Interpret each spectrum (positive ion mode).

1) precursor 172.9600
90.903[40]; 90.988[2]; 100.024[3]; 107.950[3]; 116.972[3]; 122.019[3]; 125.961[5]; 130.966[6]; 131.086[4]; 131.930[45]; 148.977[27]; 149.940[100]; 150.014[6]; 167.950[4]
Reads as inorganic or metal-containing ion. Confidence 0.80. RT 7.2 min.

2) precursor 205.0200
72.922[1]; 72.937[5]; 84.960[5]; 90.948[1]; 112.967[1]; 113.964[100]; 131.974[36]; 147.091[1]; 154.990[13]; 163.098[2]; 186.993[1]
Reads as inorganic or metal-containing ion. Confidence 0.80. RT 7.2 min.

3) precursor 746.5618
81.961[2]; 87.044[14] (C4H7O2+); 89.060[100] (C4H9O2+); 131.070[3]; 133.086[67] (C6H13O3+); 177.112[14] (C8H17O4+); 184.073[9]; 243.858[2]; 272.848[2]; 446.180[2]
Ion C37H80NO13+, likely [M+NH4]+ of C37H76O13; structure open. Confidence 0.89. RT 7.3 min.
Ranked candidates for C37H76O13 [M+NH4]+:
- 0.46 CCCCCCCCCCCCCOCCOCCOCCOCCOCCOCCOCCOCCOCCOCCOCCOCCO
- 0.04 CC(C)CCCCCCCCCCOCCOCCOCCOCCOCCOCCOCCOCCOCCOCCOCCOCCO
- 0.50 none of these

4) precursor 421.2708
57.070[3]; 71.086[4] (C5H11+); 85.101[1]; 95.085[1]; 98.984[31] (H4O4P+); 127.015[1]; 155.010[81] (C3H8O5P+); 156.014[1]; 183.041[100] (C5H12O5P+); 184.045[2]
Ion formula probably C21H42O6P+. Confidence 0.58. RT 7.3 min.

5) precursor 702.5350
73.065[1]; 87.044[8] (C4H7O2+); 89.060[100] (C4H9O2+); 107.070[1]; 131.070[1]; 133.086[53] (C6H13O3+); 177.112[16] (C8H17O4+); 184.073[9]; 221.139[1]; 503.309[2]
Ion formula probably C35H76NO12+. Confidence 0.58. RT 7.3 min.
Ranked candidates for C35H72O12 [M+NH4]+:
- 0.41 CCCCCCCCCCCCCOCCOCCOCCOCCOCCOCCOCCOCCOCCOCCOCCO
- 0.59 none of these

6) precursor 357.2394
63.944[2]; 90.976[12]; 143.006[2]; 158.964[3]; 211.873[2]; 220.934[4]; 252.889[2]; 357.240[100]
Ion formula probably C21H34NaO3+. Another ion of the same compound would help confirm this. RT 7.3 min.

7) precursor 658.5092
73.065[1]; 87.044[7] (C4H7O2+); 89.060[100] (C4H9O2+); 90.063[2]; 107.070[2]; 131.070[3]; 133.086[64] (C6H13O3+); 177.112[18] (C8H17O4+); 221.139[3]; 371.228[1]; 459.279[7] (C20H43O11+)
Ion C33H72NO11+, likely [M+NH4]+ of C33H68O11; structure open. Confidence 0.78. RT 7.3 min.
Ranked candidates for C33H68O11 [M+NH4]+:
- 0.23 C13-Alcohol-10-ethoxylate, CCCCCCCCCCCCCOCCOCCOCCOCCOCCOCCOCCOCCOCCOCCO
- 0.20 CCCCCCCCCCCC(C)OCCOCCOCCOCCOCCOCCOCCOCCOCCOCCO
- 0.05 CC(C)CCCCCCCCCCOCCOCCOCCOCCOCCOCCOCCOCCOCCOCCO
- 0.52 none of these

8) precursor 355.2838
55.055[20] (C4H7+); 57.034[17] (C3H5O+); 57.070[18] (C4H9+); 67.054[53] (C5H7+); 69.070[58] (C5H9+); 79.054[18] (C6H7+); 81.070[100] (C6H9+); 83.086[61] (C6H11+); 93.070[26] (C7H9+); 95.085[90] (C7H11+); 97.101[41] (C7H13+); 107.085[26] (C8H11+); 109.101[65] (C8H13+); 111.117[17] (C8H15+); 121.101[39] (C9H13+); 123.117[43] (C9H15+); 133.101[29] (C10H13+); 135.116[24] (C10H15+); 137.132[18] (C10H17+); 147.116[23] (C11H15+); 149.132[26] (C11H17+); 161.133[20] (C12H17+); 163.148[27] (C12H19+); 175.148[25] (C13H19+); 245.226[67] (C18H29+); 263.237[71] (C18H31O+); 337.273[48] (C21H37O3+); 355.284[27] (C21H39O4+ precursor)
Ion C21H39O4+, likely [M+H]+ of C21H38O4; structure open. Confidence 0.97. RT 7.3 min.

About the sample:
Organism: Mus musculus
MS platform: Q Exactive
Preparation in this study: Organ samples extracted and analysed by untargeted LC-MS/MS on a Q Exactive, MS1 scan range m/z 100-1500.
Run details: sex: female
Study: ABX 3D Mouse Plates 22-28
Tags: 3DMouse
MassIVE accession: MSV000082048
